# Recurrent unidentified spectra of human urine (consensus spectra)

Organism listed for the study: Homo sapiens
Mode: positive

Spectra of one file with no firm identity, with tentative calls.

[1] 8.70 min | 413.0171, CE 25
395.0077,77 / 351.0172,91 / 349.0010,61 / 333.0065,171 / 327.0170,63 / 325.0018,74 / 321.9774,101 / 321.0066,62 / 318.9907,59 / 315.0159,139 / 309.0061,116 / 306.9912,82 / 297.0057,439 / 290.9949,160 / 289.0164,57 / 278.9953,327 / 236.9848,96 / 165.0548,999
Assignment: Candidate ion formulas, none certain: C16H16Cl2NaO7+, score 0.48.

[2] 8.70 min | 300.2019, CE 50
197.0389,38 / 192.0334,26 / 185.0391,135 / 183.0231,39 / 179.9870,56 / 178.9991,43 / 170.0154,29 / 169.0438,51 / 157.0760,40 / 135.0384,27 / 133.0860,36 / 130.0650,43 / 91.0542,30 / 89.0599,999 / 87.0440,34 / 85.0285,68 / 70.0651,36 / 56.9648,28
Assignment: Likely Hexaethylene glycol, OCCOCCOCCOCCOCCOCCO (C12H26O7, [M+NH4]+).
Candidates for C12H26O7 [M+NH4]+, with the chance of each: Hexaethylene glycol, OCCOCCOCCOCCOCCOCCO: 0.83; none of these: 0.17
Peak formulas, by exact mass: 89.0599 = C4H9O2+; 85.0285 = C4H5O2+

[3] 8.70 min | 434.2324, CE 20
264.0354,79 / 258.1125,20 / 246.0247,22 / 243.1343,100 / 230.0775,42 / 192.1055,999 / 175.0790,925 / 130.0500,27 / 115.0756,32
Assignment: Tentative composition C19H36N3O6S+. Class: Carboxylic acids and derivatives.
Peak formulas, by exact mass: 243.1343 = C11H19N2O4+; 230.0775 = C8H12N3O5+; 192.1055 = C8H18NO2S+; 175.0790 = C8H15O2S+

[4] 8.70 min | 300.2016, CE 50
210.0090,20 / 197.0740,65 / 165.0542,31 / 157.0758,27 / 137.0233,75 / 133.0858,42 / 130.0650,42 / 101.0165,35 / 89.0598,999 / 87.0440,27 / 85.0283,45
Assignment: Likely Hexaethylene glycol, OCCOCCOCCOCCOCCOCCO (C12H26O7, [M+NH4]+). Class: Organooxygen compounds.
Candidates for C12H26O7 [M+NH4]+, with the chance of each: Hexaethylene glycol, OCCOCCOCCOCCOCCOCCO: 0.86; none of these: 0.14
Peak formulas, by exact mass: 133.0858 = C6H13O3+; 89.0598 = C4H9O2+; 85.0283 = C4H5O2+

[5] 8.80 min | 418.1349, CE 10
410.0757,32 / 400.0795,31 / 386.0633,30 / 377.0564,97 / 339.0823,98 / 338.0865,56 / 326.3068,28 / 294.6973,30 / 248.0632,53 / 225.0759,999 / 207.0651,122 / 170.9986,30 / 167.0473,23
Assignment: C17H24NO11+; most likely C17H20O11 as [M+NH4]+. No structure assigned. This scan alone may not settle the call.
Peak formulas, by exact mass: 225.0759 = C11H13O5+; 207.0651 = C11H11O4+

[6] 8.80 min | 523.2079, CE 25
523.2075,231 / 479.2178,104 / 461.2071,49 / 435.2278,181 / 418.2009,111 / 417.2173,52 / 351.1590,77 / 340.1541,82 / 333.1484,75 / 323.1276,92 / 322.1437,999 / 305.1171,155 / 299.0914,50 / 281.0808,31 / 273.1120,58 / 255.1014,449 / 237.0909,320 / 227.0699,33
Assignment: Losses from the precursor: CO2 to 479.2178. Candidate ion formulas, none certain: C28H31N2O8+, score 0.79. The first would be C28H30N2O8 as [M+H]+. Assuming C28H31N2O8+: peaks explained: 479.2178 C27H31N2O6+, 461.2071 C27H29N2O5+, 435.2278 C26H31N2O4+, 418.2009 C26H28NO4+, 417.2173 C26H29N2O3+, 351.1590 C22H23O4+, 340.1541 C20H22NO4+, 333.1484 C22H21O3+, 323.1276 C20H19O4+, 322.1437 C20H20NO3+, 305.1171 C20H17O3+, 299.0914 C17H15O5+, 273.1120 C16H17O4+, 255.1014 C16H15O3+, 237.0909 C16H13O2+.

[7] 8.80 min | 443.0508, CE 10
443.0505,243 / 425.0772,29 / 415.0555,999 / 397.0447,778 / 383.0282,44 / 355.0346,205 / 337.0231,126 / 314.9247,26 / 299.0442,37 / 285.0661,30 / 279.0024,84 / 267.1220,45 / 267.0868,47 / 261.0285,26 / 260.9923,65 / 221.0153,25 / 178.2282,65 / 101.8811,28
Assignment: Reads as metal adduct ion. This scan alone may not settle the call.

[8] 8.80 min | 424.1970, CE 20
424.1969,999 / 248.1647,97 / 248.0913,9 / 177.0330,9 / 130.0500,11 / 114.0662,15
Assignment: Losses from the precursor: C6H8O6 to 248.1647. Small ions: 130.0500 C5H8NO3+, 114.0662 C4H8N3O+.

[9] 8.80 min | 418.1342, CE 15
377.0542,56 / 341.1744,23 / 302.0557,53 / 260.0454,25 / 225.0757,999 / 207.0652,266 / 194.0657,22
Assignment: C17H24NO11+; most likely C17H20O11 as [M+NH4]+. No structure assigned. This scan alone may not settle the call.
Peak formulas, by exact mass: 225.0757 = C11H13O5+; 207.0652 = C11H11O4+

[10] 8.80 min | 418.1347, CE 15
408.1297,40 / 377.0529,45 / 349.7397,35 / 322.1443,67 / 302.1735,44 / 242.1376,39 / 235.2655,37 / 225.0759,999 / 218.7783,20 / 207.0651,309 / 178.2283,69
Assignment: C17H24NO11+; most likely C17H20O11 as [M+NH4]+. No structure assigned. This scan alone may not settle the call.
Peak formulas, by exact mass: 225.0759 = C11H13O5+; 207.0651 = C11H11O4+

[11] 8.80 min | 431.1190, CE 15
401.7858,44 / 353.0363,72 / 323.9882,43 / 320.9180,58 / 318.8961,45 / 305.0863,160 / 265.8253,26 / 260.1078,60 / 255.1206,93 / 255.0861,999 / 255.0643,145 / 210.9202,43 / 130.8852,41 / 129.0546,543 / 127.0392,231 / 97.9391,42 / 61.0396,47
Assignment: Losses from the precursor: C6H8O6 to 255.0861. Small ions: 129.0546 C6H9O3+, 127.0392 C6H7O3+.

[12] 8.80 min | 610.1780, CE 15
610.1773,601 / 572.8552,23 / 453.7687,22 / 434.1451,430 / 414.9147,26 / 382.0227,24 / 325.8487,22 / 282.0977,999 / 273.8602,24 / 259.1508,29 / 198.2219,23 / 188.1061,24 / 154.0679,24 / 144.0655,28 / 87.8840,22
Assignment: Tentative composition C27H32NO15+. This scan alone may not settle the call.
Peak formulas, by exact mass: 610.1773 = precursor; 434.1451 = C21H24NO9+; 282.0977 = C13H16NO6+

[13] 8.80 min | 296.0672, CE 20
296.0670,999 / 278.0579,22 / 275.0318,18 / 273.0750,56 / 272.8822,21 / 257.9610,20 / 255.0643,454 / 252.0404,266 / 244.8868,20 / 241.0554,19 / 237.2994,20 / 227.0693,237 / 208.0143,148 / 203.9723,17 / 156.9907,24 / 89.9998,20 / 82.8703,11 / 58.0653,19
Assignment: Candidate ion formulas, none certain: C15H10N3O4+, score 0.88. The first would be C15H9N3O4 as [M+H]+.

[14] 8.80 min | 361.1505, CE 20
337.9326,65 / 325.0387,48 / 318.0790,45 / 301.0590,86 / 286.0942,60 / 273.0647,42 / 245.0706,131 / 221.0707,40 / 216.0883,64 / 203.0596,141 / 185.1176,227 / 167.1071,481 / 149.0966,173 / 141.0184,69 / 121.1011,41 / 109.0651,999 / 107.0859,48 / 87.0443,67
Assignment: C16H25O9+; most likely C16H24O9 as [M+H]+. No structure assigned.
Peak formulas, by exact mass: 185.1176 = C10H17O3+; 167.1071 = C10H15O2+; 149.0966 = C10H13O+; 141.0184 = C6H5O4+; 121.1011 = C9H13+; 109.0651 = C7H9O+; 107.0859 = C8H11+; 87.0443 = C4H7O2+

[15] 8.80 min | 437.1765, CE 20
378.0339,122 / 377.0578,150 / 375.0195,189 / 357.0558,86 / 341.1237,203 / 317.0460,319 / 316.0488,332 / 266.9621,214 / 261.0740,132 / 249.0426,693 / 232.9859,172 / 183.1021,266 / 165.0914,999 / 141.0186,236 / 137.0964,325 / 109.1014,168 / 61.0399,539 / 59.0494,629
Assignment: Small ions: 165.0914 C10H13O2+, 141.0186 C6H5O4+, 137.0964 C9H13O+, 109.1014 C8H13+, 59.0494 C3H7O+.

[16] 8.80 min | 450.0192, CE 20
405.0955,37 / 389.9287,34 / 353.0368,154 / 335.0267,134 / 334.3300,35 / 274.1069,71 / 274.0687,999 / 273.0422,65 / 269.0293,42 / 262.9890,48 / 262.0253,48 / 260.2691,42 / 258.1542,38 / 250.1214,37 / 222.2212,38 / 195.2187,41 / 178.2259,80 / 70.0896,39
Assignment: Candidate ion formulas, none certain: C14H17N3O8PS2+, score 0.11.

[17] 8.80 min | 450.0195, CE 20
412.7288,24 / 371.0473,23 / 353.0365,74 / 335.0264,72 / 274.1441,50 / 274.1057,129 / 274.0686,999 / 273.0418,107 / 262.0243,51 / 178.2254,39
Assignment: Candidate ion formulas, none certain: C14H17N3O8PS2+, score 0.11.

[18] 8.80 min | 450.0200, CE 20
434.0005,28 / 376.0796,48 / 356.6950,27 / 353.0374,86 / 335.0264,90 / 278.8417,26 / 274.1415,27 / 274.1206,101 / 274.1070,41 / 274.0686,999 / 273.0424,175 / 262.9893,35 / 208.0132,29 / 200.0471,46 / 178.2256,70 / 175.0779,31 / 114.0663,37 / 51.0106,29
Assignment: Not annotated.

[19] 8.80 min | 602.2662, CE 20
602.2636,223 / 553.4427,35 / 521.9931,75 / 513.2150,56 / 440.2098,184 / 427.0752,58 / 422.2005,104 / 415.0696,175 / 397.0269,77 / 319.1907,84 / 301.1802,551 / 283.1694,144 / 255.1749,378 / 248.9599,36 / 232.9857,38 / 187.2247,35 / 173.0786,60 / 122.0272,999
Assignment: Tentative composition C28H44NO11S+.
Peak formulas, by exact mass: 602.2636 = precursor; 513.2150 = C25H37O9S+; 440.2098 = C22H34NO6S+; 422.2005 = C22H32NO5S+; 415.0696 = C17H19O10S+; 319.1907 = C19H27O4+; 301.1802 = C19H25O3+; 283.1694 = C19H23O2+; 255.1749 = C18H23O+; 122.0272 = C3H8NO2S+

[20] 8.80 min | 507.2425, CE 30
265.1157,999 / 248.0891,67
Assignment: Tentative composition C22H36N4NaO8+. Class: Carboxylic acids and derivatives.

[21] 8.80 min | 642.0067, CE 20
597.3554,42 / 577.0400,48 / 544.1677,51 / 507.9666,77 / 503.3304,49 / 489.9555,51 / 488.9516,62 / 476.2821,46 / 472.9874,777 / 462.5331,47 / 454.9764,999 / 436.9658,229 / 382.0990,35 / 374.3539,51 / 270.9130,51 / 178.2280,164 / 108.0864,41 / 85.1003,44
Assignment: Reads as inorganic or metal-containing ion.

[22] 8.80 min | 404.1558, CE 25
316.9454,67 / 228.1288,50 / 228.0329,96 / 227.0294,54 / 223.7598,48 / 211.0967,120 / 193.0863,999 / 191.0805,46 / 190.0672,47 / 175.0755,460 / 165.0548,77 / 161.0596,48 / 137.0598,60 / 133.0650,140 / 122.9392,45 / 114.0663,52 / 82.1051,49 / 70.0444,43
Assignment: C17H26NO10+; most likely C17H22O10 as [M+NH4]+. No structure assigned.
Peak formulas, by exact mass: 211.0967 = C11H15O4+; 193.0863 = C11H13O3+; 175.0755 = C11H11O2+; 165.0548 = C9H9O3+; 161.0596 = C10H9O2+; 137.0598 = C8H9O2+; 133.0650 = C9H9O+

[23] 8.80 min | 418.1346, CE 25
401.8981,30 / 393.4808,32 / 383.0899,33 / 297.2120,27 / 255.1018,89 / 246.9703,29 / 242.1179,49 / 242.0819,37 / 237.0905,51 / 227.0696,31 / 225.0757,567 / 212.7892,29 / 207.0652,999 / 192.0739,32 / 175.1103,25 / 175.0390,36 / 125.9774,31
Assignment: Tentatively Sinapic acid glucuronide, COc1cc(C=CC(=O)O)cc(OC)c1OC1OC(C(=O)O)C(O)C(O)C1O or a related isomer (C17H20O11, [M+NH4]+). Class: Organooxygen compounds.
Candidates for C17H20O11 [M+NH4]+, with the chance of each: Sinapic acid glucuronide, COc1cc(C=CC(=O)O)cc(OC)c1OC1OC(C(=O)O)C(O)C(O)C1O: 0.10; none of these: 0.90
Peak formulas, by exact mass: 255.1018 = C16H15O3+; 242.1179 = C15H16NO2+; 237.0905 = C16H13O2+; 225.0757 = C11H13O5+; 207.0652 = C11H11O4+

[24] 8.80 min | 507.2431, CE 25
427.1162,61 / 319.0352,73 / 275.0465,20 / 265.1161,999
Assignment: Tentative composition C22H36N4NaO8+. This scan alone may not settle the call.
Peak formulas, by exact mass: 265.1161 = C11H18N2NaO4+

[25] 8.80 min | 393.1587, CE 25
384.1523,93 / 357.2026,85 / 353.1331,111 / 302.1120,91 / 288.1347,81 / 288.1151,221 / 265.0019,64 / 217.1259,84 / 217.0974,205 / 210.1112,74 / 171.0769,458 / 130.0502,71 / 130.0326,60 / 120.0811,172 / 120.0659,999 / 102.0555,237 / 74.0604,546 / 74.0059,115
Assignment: Small ions: 171.0769 C7H11N2O3+, 130.0502 C5H8NO3+, 120.0811 C8H10N+, 120.0659 C4H10NO3+, 102.0555 C4H8NO2+, 74.0604 C3H8NO+.
